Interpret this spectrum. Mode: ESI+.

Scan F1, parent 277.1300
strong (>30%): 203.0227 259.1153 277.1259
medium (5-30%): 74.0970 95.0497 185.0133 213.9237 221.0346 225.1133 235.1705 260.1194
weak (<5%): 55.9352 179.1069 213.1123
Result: Small ions: 95.0497 C6H7O+, 74.0970 C4H12N+. No formula scored well. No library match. Elutes at 0.9 min.

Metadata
Source: Homo sapiens
Acquired on: Q Exactive
Time: day 7
Material: feces
Method: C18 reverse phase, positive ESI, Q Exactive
Extract: ethanol-water (9:1)
